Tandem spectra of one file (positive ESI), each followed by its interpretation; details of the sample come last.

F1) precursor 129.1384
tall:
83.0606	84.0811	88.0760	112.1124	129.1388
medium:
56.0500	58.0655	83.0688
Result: Ion C7H17N2+, likely [M+H]+ of C7H16N2; structure open. Elutes at 1141 s. Collision energy 53.
Fragment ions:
56.0500 C3H6N+ (C4H11N lost)
58.0655 C3H8N+ (C4H9N lost)
84.0811 C5H10N+ (C2H7N lost)
112.1124 C7H14N+ (NH3 lost)
129.1388 C7H17N2+ (precursor)

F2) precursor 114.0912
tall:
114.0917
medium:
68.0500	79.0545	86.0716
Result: Ion C6H12NO+, likely [M+H]+ of C6H11NO; structure open. The spectrum may be mixed. Elutes at 1141 s. Collision energy 53.
Possible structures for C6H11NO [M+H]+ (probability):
8-oxa-3-azabicyclo[3.2.1]octane, C1CC2CNCC1O2, p=0.08
7-oxabicyclo[2.2.1]heptan-2-amine, NC1CC2CCC1O2, p=0.08
CC1C=NC(CO)C1 (in silico), p=0.03
other, p=0.81
Fragment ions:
68.0500 C4H6N+ (C2H6O lost)
79.0545 C6H7+ (H2O + NH3 lost)
114.0917 C6H12NO+ (precursor)

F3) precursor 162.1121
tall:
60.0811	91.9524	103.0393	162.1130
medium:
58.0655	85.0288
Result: Ion formula C7H16NO3+; adduct and structure open. Elutes at 1141 s. Collision energy 53.
Fragment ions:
58.0655 C3H8N+ (C4H8O3 lost)
60.0811 C3H10N+ (C4H6O3 lost)
85.0288 C4H5O2+ (C3H11NO lost)
103.0393 C4H7O3+ (C3H9N lost)
162.1130 C7H16NO3+ (precursor)

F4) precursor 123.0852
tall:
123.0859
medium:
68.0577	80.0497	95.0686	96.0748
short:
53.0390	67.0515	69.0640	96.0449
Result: Neutral losses: HCN to 96.0748. No confident formula. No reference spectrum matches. Elutes at 1144 s. Collision energy 53.

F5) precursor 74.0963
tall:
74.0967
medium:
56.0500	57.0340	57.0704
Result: Ion formula probably C4H12N+. Elutes at 1144 s. Collision energy 53.

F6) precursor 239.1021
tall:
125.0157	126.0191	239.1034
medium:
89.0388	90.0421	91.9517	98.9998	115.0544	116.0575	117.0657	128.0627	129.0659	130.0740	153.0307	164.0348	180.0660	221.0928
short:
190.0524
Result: Ion formula C13H17ClNO+; adduct and structure open. The selected precursor is its M+1 isotope peak. Elutes at 1144 s. Collision energy 53.

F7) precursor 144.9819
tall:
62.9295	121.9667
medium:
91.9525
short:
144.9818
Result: Reads as inorganic or metal-containing ion. Elutes at 1144 s. Collision energy 53.

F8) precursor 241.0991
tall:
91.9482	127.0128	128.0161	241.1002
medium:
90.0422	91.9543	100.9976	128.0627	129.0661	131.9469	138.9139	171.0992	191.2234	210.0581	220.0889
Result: Neutral losses: CH5N to 210.0581. No confident formula. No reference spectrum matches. Elutes at 1144 s. Collision energy 53.

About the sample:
Organism: Rattus norvegicus
Instrument: Thermo Q Exactive Orbitrap
Sample metadata: health: chronic social isolation (depression model); material: serum; time: 3 weeks treatment; dose: 15 mg/kg/day; treatment: fluoxetine; group: Chronic social isolation
Study: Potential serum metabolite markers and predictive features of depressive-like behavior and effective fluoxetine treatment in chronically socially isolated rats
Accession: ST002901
